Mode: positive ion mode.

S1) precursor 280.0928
strong (>30%): 221.019 [C5H11NaO6P+ loss of C3H9N]
medium (5-30%): 104.109 105.107 110.068 112.087 114.087 120.076 126.092 [C7H12NO+] 130.086 [C6H12NO2+] 132.076 133.060 136.075 [C8H10NO+] 141.103 146.983 [C4H4O4P+] 150.049 150.077 151.974 157.107 179.970 185.130 199.991 207.135 215.113 216.036 222.025 268.131 280.090 [C8H20NNaO6P+ (precursor)]
weak (<5%): 86.084 101.108 129.102 144.093 147.109 151.009 182.027 250.126 256.037
Call: Tentatively Glycero-3-phosphocholine, C[N+](C)(C)CCOP(=O)([O-])OCC(O)CO (C8H20NO6P, [M+Na]+). A better scan would help confirm this. Estimated probability 0.52. Retention 0.3 min.
Candidates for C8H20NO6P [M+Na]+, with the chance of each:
- Glycero-3-phosphocholine, C[N+](C)(C)CCOP(=O)([O-])OCC(O)CO: 0.52
- beta-glycerylphosphocholine, C[N+](C)(C)CCOP(=O)([O-])OC(CO)CO: 0.07
- not listed: 0.41

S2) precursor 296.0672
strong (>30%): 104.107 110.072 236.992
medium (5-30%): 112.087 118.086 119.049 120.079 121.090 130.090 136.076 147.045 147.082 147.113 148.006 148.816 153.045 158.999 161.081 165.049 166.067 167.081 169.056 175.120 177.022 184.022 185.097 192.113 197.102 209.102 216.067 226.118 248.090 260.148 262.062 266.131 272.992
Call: Best ion formula, uncertain: C8H20KNO6P+. A better scan would help confirm this. Retention 0.3 min.

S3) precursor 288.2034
strong (>30%): 175.119 [C6H15N4O2+]
medium (5-30%): 101.065 110.071 [C5H8N3+] 115.088 116.070 [C5H10NO2+] 129.103 130.050 [C5H8NO3+] 130.096 143.081 [C6H11N2O2+] 147.113 [C6H15N2O2+] 156.076 [C6H10N3O2+] 156.112 [C7H14N3O+] 158.092 [C6H12N3O2+] 159.029 176.121 185.102 [C7H13N4O2+] 187.106 212.124 244.164 [C11H22N3O3+ loss of CH4N2] 271.177 [C12H23N4O3+ loss of NH3] 288.203 [C12H26N5O3+ (precursor)]
weak (<5%): 108.014 112.085 117.065 [C4H9N2O2+] 118.088 136.043 157.077 163.976 166.122 [C10H16NO+] 173.126 186.105 191.034 194.118 197.069 204.133 [C8H18N3O3+ loss of C4H8N2] 228.171 [C11H22N3O2+ loss of CH4N2O]
Call: [M+H]+ of C12H25N5O3; a weak lead is isoleucylarginine, CCC(C)C(N)C(=O)NC(CCCN=C(N)N)C(=O)O or something close to it. Estimated probability 0.56. Retention 0.3 min.
Candidates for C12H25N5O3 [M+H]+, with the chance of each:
- isoleucylarginine, CCC(C)C(N)C(=O)NC(CCCN=C(N)N)C(=O)O: 0.24
- LR dipeptide, CC(C)CC(N)C(=O)NC(CCCN=C(N)N)C(=O)O: 0.16
- NCCCCCC(=O)NC(CCCN=C(N)N)C(=O)O: 0.05
- not listed: 0.55

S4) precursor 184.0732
strong (>30%): 91.054 95.048 119.048 123.044 124.999 [C2H6O4P+ loss of C3H9N] 136.075 137.078
medium (5-30%): 92.057 98.983 [H4O4P+ loss of C5H11N] 103.053 104.058 107.048 108.076 109.062 110.069 117.055 118.065 120.052 124.047 130.083 135.067 147.044 148.042 156.078 [C4H15NO3P+ loss of CO] 165.055 184.073 [C5H15NO4P+ (precursor)]
weak (<5%): 55.987 58.074 93.044 96.054 97.972 106.066 108.049 121.061 136.977 150.979
Call: The ion is C5H15NO4P+. A better scan would help confirm this. Estimated probability 0.97. Retention 0.3 min.

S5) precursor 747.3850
strong (>30%): 747.385 [C31H55N8O13+ (precursor)]
medium (5-30%): 129.101 147.112 [C6H15N2O2+] 156.077 [C6H10N3O2+] 185.168 187.070 [C7H11N2O4+] 213.159 [C11H21N2O2+] 228.134 [C10H18N3O3+] 244.131 [C11H14N7+] 262.141 [C11H16N7O+] 274.102 [C10H16N3O6+] 389.133 448.203 449.205 [C21H29N4O7+] 515.250 535.234 536.237 648.312 [C30H44N6O10+•] 744.390 745.393
weak (<5%): 175.115 186.167 286.179 [C18H24NO2+] 288.118 [C11H18N3O6+] 344.158 373.174 430.189 446.213 [C19H32N3O9+] 475.258 486.244 [C22H36N3O9+] 517.215 [C21H33N4O11+] 537.231 601.289 729.366 730.354 744.453
Call: Ion C31H55N8O13+, likely [M+H]+ of C31H54N8O13; structure open. A better scan would help confirm this. Estimated probability 0.73. Retention 0.4 min.
Candidates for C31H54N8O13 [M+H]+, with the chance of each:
- CC(C)CC(NC(=O)C(N)C(C)C)C(=O)NC(CO)C(=O)NCC(=O)NC(CCC(=O)O)C(=O)NC(CC(=O)O)C(=O)NC(CCCCN)C(=O)O: 0.28
- CCC(C)C(NC(=O)C(N)C(C)C)C(=O)NC(CO)C(=O)NCC(=O)NC(CCC(=O)O)C(=O)NC(CC(=O)O)C(=O)NC(CCCCN)C(=O)O (in silico): 0.06
- CC(C)CC(NC(=O)C(N)C(C)C)C(=O)NC(CO)C(=O)NC(C)C(=O)NC(CC(=O)O)C(=O)NC(CC(=O)O)C(=O)NC(CCCCN)C(=O)O: 0.03
- not listed: 0.63

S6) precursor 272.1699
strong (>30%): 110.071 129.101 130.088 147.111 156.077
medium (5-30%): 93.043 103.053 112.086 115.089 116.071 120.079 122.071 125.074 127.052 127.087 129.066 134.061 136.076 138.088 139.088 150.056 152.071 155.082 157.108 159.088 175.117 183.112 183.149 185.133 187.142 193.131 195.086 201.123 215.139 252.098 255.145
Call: By mass alone: 116.071 C5H10NO2+, 112.086 C5H10N3+, 110.071 C5H8N3+. Possible markers: 110.071 (histidine immonium). Tentative formulas, best first: C11H22N5O3+, score 0.24. Retention 0.5 min.

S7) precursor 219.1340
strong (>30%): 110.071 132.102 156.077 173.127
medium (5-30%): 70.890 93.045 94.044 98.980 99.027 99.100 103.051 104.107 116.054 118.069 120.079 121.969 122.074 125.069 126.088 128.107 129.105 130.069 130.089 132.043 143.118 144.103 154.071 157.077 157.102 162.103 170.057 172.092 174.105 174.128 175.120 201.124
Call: Best ion formula, uncertain: C9H19N2O4+. A better scan would help confirm this. Retention 0.5 min.

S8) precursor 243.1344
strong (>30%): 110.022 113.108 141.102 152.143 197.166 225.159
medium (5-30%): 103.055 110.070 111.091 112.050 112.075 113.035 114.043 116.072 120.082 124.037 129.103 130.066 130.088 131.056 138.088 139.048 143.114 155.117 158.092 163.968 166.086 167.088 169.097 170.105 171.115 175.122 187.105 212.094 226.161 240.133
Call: Best ion formula, uncertain: C11H19N2O4+. A better scan would help confirm this. Retention 0.6 min.

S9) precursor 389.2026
strong (>30%): 129.066 [C5H9N2O2+] 132.102 [C6H14NO2+] 167.082 [C8H11N2O2+] 195.077 [C9H11N2O3+] 197.127 [C10H17N2O2+] 203.102 [C8H15N2O4+] 212.103 [C9H14N3O3+] 213.087 [C9H13N2O4+] 243.133 [C11H19N2O4+] 371.193 [C16H27N4O6+ loss of H2O]
medium (5-30%): 101.072 [C4H9N2O+] 102.054 110.071 [C5H8N3+] 129.102 130.085 136.076 [C8H10NO+] 141.063 143.119 [C7H15N2O+] 155.082 [C7H11N2O2+] 157.063 157.099 157.132 159.078 [C9H9N3+•] 168.067 [C11H8N2+•] 171.074 173.128 [C8H17N2O2+] 175.111 [C12H15O+] 183.109 [C4H15N4O4+] 187.107 [C8H15N2O3+] 214.088 215.139 [C10H19N2O3+] 230.114 [C9H16N3O4+] 240.098 [C10H14N3O4+] 241.081 [C10H13N2O5+] 244.134 258.109 [C10H16N3O5+]
Call: [M+H]+ of C16H28N4O7; a weak lead is Glu-Gln-Leu, CC(C)CC(NC(=O)C(CCC(N)=O)NC(=O)C(N)CCC(=O)O)C(=O)O or something close to it. Estimated probability 0.51. Retention 0.9 min.
Candidates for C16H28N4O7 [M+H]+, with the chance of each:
- Glu-Gln-Leu, CC(C)CC(NC(=O)C(CCC(N)=O)NC(=O)C(N)CCC(=O)O)C(=O)O: 0.18
- Gln-Glu-Ile, CCC(C)C(NC(=O)C(CCC(=O)O)NC(=O)C(N)CCC(N)=O)C(=O)O: 0.06
- Gln-Glu-Leu, CC(C)CC(NC(=O)C(CCC(=O)O)NC(=O)C(N)CCC(N)=O)C(=O)O: 0.05
- Glu-Gln-Ile, CCC(C)C(NC(=O)C(CCC(N)=O)NC(=O)C(N)CCC(=O)O)C(=O)O: 0.04
- not listed: 0.67

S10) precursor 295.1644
strong (>30%): 120.080 166.086 [C9H12NO2+]
medium (5-30%): 102.055 [C4H8NO2+] 110.071 112.085 119.048 121.084 123.044 [C7H7O2+] 129.101 130.082 136.075 [C8H10NO+] 147.043 [C9H7O2+] 156.076 165.053 [C9H9O3+] 175.118 177.102 [C10H13N2O+] 182.082 [C9H12NO3+] 183.114 186.092 [C12H12NO+] 231.112 [C13H15N2O2+ loss of C2H8O2] 241.128 286.152
weak (<5%): 103.054 [C8H7+] 116.070 141.103 147.112 149.057 158.093 159.087 166.056 167.087 201.122 [C9H17N2O3+ loss of C6H6O] 249.101 258.156 277.125
Call: Best ion formula, uncertain: C15H23N2O4+. Estimated probability 0.63. Retention 1.0 min.
Candidates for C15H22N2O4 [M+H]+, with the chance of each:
- H-Leu-Tyr-OH, CC(C)CC(N)C(=O)NC(Cc1ccc(O)cc1)C(=O)O: 0.07
- 2-(6-aminohexanoylamino)-3-(4-hydroxyphenyl)propanoic acid, NCCCCCC(=O)NC(Cc1ccc(O)cc1)C(=O)O: 0.06
- not listed: 0.87

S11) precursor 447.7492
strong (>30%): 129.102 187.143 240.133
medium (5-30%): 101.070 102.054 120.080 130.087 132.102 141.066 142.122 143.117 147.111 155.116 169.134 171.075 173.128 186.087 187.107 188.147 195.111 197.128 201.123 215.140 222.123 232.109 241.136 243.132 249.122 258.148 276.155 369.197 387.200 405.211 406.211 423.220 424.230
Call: By mass alone: 169.134 C9H17N2O+, 132.102 C6H14NO2+, 130.087 C6H12NO2+, 102.054 C4H8NO2+, 101.070 C4H9N2O+. Retention 1.0 min.

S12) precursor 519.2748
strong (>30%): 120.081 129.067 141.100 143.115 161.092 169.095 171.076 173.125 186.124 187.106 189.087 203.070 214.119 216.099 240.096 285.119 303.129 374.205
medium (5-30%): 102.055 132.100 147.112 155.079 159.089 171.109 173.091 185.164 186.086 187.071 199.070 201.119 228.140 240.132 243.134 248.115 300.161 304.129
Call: By mass alone: 173.091 C7H13N2O3+, 171.076 C7H11N2O3+, 147.112 C6H15N2O2+, 102.055 C4H8NO2+. Retention 1.1 min.

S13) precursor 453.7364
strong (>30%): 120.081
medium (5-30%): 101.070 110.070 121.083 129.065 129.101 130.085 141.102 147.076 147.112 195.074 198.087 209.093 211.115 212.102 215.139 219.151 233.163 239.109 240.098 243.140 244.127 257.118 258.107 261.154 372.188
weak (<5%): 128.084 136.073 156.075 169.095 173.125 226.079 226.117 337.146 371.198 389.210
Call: By mass alone: 147.112 C6H15N2O2+, 147.076 C5H11N2O3+, 129.065 C5H9N2O2+, 101.070 C4H9N2O+. Retention 1.2 min.

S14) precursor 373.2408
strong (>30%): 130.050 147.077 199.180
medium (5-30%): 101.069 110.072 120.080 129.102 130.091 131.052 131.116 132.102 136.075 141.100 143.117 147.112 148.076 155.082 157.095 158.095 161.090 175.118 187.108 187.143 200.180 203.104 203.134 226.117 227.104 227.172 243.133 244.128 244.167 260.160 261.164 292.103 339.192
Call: By mass alone: 158.095 C11H12N+, 147.112 C6H15N2O2+, 130.050 C5H8NO3+. Retention 1.2 min.

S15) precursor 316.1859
strong (>30%): 110.070 [C5H8N3+] 120.081 157.098 229.154 [C11H21N2O3+ loss of C3H5NO2]
medium (5-30%): 98.058 102.053 129.104 130.066 [C9H8N+] 130.086 [C6H12NO2+] 132.079 136.074 [C8H10NO+] 139.085 144.076 [C5H10N3O2+] 147.112 [C6H15N2O2+] 156.078 158.093 167.087 169.131 171.071 171.092 [C11H11N2+] 173.127 174.128 175.117 176.119 185.089 187.092 193.094 201.127 209.091 215.134 219.135 230.159 233.168 255.145 262.129 310.101
Call: Ion C14H26N3O5+, likely [M+H]+ of C14H25N3O5; structure open. A better scan would help confirm this. Estimated probability 0.71. Retention 1.3 min.
Candidates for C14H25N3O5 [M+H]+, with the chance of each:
- Ser-Pro-Leu, CC(C)CC(NC(=O)C1CCCN1C(=O)C(N)CO)C(=O)O: 0.25
- Ser-Pro-Ile, CCC(C)C(NC(=O)C1CCCN1C(=O)C(N)CO)C(=O)O: 0.09
- COC(=O)C(NC(=O)C1CCCN1C(=O)C(N)CO)C(C)C (in silico): 0.03
- not listed: 0.63

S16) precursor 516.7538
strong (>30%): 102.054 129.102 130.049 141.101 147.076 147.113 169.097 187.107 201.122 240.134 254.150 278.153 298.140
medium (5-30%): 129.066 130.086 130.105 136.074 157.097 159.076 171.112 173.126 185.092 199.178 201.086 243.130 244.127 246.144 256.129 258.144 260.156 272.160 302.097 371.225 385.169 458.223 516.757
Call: By mass alone: 159.076 C6H11N2O3+, 130.049 C5H8NO3+, 102.054 C4H8NO2+. Retention 1.5 min.

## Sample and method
Sample origin: Mus musculus
MS platform: maXis
Preparation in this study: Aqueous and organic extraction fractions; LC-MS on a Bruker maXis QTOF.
Sample: extract: aqueous
Dataset: Mouse dataset
